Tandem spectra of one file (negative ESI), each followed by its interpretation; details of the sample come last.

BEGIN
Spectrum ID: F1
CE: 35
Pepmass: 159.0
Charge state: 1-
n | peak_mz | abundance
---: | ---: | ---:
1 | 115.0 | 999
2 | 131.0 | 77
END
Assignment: Reads as inorganic or metal-containing ion. A better scan would help confirm this. RT 4.8 min.

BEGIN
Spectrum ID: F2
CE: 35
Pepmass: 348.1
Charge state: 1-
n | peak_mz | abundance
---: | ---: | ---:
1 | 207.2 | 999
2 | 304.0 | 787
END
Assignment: Best ion formula, uncertain: C16H18N3O4S-. A better scan would help confirm this. RT 4.7 min.

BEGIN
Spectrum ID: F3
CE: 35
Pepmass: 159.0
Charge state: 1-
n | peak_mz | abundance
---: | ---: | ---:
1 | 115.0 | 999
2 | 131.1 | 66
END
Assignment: Reads as inorganic or metal-containing ion. A better scan would help confirm this. RT 4.9 min.

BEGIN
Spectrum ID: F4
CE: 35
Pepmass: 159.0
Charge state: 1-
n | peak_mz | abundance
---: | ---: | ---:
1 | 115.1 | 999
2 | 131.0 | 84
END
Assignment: Reads as inorganic or metal-containing ion. A better scan would help confirm this. RT 5.1 min.

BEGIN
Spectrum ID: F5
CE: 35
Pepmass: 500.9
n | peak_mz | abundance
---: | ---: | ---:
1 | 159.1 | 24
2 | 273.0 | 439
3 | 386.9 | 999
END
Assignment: Reads as inorganic or metal-containing ion. A better scan would help confirm this. RT 5.0 min.

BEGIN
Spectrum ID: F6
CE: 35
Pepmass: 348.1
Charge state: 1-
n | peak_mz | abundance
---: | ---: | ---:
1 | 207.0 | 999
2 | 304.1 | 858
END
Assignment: Likely Ampicillin, CC1(C)SC2C(NC(=O)C(N)c3ccccc3)C(=O)N2C1C(=O)O or a close isomer (C16H19N3O4S, [M-H]-). A better scan would help confirm this. RT 4.7 min.
Possible structures for C16H19N3O4S [M-H]- (probability): Ampicillin, CC1(C)SC2C(NC(=O)C(N)c3ccccc3)C(=O)N2C1C(=O)O (0.16) | none of these (0.84)

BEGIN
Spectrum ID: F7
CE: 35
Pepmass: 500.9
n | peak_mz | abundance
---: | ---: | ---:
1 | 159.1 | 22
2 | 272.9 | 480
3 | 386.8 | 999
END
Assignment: Reads as inorganic or metal-containing ion. A better scan would help confirm this. RT 5.0 min.

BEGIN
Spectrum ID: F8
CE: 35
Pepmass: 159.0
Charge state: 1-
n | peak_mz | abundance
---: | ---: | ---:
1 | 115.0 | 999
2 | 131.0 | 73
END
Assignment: Reads as inorganic or metal-containing ion. A better scan would help confirm this. RT 4.7 min.

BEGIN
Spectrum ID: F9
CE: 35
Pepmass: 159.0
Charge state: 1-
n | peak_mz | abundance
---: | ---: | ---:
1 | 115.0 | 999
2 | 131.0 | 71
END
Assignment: Reads as inorganic or metal-containing ion. A better scan would help confirm this. RT 4.8 min.

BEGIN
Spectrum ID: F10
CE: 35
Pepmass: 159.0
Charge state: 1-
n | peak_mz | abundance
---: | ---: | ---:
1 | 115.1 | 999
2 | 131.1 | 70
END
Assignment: Reads as inorganic or metal-containing ion. A better scan would help confirm this. RT 4.7 min.

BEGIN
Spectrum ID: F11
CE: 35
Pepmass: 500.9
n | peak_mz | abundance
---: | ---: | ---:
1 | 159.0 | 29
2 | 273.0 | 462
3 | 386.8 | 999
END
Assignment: Reads as inorganic or metal-containing ion. A better scan would help confirm this. RT 4.8 min.

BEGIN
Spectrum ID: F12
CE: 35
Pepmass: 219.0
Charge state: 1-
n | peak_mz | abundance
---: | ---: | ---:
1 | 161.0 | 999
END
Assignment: Best ion formula, uncertain: C8H5Cl2O3-. A better scan would help confirm this. RT 4.7 min.

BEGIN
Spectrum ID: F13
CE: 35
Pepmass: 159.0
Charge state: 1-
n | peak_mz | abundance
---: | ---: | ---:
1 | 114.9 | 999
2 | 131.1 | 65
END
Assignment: Reads as inorganic or metal-containing ion. A better scan would help confirm this. RT 4.8 min.

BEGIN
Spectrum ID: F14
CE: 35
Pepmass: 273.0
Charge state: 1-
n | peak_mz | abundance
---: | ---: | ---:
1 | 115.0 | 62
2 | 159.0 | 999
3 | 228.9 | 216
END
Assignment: Reads as inorganic or metal-containing ion. A better scan would help confirm this. RT 5.1 min.

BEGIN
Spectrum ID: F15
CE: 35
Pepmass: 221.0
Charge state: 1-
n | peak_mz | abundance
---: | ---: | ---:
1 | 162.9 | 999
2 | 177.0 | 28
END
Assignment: Best ion formula, uncertain: C8H5Cl2O3-. What was isolated is the M+2 isotope of that ion. RT 4.7 min.

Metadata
Listed for the study as a whole: Jatropha curcas, blank sample
Instrument: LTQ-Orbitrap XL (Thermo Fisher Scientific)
Sample metadata: tissue: fruit; isolate: KDRI2022_SE15_JC0001; organism: Jatropha curcas; dev stage: stage 1 (female flower-buds)
Data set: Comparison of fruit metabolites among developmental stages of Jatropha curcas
